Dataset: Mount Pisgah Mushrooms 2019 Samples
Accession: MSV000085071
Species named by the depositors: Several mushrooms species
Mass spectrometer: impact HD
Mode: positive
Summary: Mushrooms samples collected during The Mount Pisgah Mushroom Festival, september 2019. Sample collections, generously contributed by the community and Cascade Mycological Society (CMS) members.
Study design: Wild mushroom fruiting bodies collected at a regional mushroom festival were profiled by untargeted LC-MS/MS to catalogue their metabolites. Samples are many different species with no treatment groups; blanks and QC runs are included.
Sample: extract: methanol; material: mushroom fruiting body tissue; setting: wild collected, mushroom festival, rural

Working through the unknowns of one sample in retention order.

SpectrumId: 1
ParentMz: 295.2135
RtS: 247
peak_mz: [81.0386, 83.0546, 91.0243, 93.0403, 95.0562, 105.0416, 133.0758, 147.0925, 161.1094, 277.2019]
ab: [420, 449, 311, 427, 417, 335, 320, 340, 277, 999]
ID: Mass differences fit H2O to 277.2019. By mass alone: 133.0758 C8H9N2+.

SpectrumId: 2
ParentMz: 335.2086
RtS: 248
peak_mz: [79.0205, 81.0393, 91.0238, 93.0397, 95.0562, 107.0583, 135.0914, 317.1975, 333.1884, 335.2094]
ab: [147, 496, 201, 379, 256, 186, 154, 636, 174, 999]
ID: Mass differences fit H2O to 317.1975. By mass alone: 135.0914 C8H11N2+.

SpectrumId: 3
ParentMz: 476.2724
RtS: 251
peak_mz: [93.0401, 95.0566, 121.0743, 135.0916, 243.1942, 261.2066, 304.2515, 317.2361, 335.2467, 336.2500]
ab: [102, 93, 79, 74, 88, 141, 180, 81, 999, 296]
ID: By mass alone: 135.0916 C8H11N2+.

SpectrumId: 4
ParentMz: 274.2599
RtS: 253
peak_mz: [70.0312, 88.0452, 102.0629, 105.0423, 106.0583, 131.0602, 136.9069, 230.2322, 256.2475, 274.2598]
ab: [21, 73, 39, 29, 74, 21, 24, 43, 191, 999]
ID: No annotation.

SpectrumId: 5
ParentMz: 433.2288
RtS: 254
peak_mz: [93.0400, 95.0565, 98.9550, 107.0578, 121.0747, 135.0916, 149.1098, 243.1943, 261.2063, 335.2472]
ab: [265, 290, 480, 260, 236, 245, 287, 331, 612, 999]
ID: By mass alone: 135.0916 C8H11N2+.

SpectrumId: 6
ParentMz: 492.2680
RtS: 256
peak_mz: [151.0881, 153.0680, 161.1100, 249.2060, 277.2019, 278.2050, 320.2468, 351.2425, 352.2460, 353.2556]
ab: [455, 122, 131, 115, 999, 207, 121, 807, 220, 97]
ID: No confident match or formula.

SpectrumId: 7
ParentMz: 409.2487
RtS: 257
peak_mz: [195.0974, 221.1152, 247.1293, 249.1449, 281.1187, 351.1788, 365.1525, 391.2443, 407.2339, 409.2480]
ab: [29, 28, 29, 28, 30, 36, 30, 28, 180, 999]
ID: Ion formula probably C25H33N2O3+. A better scan would help confirm this.

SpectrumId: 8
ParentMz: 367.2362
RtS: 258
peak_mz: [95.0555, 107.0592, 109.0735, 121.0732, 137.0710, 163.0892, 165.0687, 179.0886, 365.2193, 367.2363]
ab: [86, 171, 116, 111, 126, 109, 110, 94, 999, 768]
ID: By mass alone: 137.0710 C7H9N2O+.

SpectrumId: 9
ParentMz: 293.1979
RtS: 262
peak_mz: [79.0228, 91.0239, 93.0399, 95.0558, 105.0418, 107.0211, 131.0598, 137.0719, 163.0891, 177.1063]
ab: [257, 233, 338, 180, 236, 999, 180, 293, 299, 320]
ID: By mass alone: 131.0598 C8H7N2+.

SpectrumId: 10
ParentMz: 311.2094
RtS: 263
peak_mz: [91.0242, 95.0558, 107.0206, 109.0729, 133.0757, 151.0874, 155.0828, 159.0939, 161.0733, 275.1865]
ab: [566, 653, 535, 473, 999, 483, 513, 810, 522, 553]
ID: Mass differences fit 2 H2O to 275.1865. By mass alone: 133.0757 C8H9N2+.

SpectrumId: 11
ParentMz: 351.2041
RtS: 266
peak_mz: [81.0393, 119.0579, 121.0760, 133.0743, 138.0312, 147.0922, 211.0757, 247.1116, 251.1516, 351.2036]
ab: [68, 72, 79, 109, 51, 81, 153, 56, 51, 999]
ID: By mass alone: 147.0922 C9H11N2+, 121.0760 C7H9N2+.

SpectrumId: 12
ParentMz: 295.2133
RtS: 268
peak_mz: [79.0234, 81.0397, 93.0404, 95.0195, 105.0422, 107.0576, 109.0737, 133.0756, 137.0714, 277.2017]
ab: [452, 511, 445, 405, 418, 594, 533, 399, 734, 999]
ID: Mass differences fit H2O to 277.2017. By mass alone: 137.0714 C7H9N2O+, 133.0756 C8H9N2+.

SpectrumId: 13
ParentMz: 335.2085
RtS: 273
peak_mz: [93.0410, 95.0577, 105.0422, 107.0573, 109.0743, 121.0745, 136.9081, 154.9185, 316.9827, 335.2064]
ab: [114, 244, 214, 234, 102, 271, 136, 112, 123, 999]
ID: No annotation.

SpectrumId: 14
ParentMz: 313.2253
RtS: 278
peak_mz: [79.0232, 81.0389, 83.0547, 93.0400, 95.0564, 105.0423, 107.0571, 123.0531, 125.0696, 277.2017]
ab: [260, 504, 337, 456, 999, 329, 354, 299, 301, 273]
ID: Unassigned.

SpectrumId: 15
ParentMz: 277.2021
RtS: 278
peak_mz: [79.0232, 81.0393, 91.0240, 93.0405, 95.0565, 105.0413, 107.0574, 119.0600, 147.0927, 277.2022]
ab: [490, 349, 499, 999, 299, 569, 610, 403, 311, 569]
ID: By mass alone: 119.0600 C7H7N2+.

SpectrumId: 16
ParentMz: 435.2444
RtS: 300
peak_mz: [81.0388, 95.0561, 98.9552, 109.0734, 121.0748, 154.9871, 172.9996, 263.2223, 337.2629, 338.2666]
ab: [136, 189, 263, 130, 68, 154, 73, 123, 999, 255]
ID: No annotation.

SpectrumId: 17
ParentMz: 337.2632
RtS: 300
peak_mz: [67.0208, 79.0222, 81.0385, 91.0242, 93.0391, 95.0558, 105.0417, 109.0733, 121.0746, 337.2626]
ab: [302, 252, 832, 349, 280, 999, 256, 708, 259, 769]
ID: Unknown.

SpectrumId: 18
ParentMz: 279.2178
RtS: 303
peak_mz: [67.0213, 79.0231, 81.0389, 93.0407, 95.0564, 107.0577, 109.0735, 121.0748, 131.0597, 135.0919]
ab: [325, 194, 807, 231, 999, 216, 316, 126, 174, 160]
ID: By mass alone: 135.0919 C8H11N2+.

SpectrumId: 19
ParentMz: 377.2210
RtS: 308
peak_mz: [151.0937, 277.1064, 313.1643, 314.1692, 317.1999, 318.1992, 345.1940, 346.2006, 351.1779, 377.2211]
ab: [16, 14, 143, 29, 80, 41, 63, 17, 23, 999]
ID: Mass differences fit CH4O to 345.1940, C2H4O2 to 317.1999.

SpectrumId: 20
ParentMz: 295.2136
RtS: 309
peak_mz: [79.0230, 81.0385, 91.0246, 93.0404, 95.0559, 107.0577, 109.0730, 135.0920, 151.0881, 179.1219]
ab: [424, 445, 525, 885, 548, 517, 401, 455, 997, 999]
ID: By mass alone: 135.0920 C8H11N2+.

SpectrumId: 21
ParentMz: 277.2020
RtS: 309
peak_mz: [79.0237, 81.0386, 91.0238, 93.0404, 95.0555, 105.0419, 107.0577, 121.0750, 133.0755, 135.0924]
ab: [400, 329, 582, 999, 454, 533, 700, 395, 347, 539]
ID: By mass alone: 133.0755 C8H9N2+.

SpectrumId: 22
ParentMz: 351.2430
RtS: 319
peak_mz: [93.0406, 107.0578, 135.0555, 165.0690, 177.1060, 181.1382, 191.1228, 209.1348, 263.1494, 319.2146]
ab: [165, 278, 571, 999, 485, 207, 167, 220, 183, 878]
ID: Ion formula probably C23H31N2O+. A better scan would help confirm this. Much of the strong signal is not assigned to this ion.

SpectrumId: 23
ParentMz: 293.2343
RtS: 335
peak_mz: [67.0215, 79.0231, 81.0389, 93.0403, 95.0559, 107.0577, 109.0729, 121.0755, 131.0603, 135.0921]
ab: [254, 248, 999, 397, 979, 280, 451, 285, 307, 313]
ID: By mass alone: 135.0921 C8H11N2+, 121.0755 C7H9N2+.

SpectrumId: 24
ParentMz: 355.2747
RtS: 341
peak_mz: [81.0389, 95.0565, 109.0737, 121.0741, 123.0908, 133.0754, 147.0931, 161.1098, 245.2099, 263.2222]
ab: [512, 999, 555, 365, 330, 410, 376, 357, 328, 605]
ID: By mass alone: 133.0754 C8H9N2+, 123.0908 C7H11N2+.

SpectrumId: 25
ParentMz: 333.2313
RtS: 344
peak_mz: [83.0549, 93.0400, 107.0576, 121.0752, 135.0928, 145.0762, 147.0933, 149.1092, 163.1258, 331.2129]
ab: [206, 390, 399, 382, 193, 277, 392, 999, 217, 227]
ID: By mass alone: 145.0762 C9H9N2+, 121.0752 C7H9N2+.

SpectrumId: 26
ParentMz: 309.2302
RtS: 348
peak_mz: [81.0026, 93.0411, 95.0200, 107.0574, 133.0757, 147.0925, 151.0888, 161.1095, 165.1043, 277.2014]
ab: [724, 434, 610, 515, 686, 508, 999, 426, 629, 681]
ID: By mass alone: 133.0757 C8H9N2+.

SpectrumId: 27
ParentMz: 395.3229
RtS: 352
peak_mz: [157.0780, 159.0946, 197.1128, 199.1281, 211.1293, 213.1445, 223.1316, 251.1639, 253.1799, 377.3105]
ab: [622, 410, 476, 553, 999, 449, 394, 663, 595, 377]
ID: Mass differences fit H2O to 377.3105.

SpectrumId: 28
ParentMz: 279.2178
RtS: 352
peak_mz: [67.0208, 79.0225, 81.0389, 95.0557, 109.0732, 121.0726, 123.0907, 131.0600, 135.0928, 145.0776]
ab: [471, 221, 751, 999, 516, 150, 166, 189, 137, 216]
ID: Not annotated.

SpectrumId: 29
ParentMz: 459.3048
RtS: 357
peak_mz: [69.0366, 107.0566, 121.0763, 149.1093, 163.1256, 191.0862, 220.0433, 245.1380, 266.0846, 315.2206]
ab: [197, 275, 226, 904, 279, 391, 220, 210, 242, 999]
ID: By mass alone: 121.0763 C7H9N2+.

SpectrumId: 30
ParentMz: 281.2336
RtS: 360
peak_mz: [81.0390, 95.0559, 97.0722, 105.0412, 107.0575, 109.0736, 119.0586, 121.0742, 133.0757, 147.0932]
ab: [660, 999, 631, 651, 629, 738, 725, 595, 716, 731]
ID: Unassigned.

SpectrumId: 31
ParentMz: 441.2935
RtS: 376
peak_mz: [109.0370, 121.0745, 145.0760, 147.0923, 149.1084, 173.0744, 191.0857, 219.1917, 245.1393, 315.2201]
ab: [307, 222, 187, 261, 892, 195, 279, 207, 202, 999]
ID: By mass alone: 145.0760 C9H9N2+.

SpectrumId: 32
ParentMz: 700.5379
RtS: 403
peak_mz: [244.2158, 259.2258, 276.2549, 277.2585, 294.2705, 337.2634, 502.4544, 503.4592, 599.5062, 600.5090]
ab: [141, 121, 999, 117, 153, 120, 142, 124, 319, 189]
assignment: [null, "C15H31O3+", "C15H34NO3+", null, null, null, "C37H58+•", "C37H59+", null, null]
ID: Tentatively the lipid HexCer 33:2;O3 (C39H73NO9, [M+H]+). Estimated probability 0.53.

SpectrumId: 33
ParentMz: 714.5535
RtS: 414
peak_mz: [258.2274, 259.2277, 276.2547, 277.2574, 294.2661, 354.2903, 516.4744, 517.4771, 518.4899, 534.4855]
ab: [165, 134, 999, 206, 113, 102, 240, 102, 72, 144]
assignment: [null, "C15H31O3+", "C15H34NO3+", null, null, "C25H38O+•", null, null, null, "C34H64NO3+"]
ID: Probably HexCer 34:2;O3, C40H75NO9, as [M+H]+. Estimated probability 0.75.

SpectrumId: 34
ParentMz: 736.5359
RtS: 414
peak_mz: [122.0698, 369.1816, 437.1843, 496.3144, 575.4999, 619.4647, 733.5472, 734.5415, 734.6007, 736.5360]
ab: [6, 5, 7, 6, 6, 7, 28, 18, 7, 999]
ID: Ion formula probably C40H75NNaO9+. This ion alone may not settle the call.
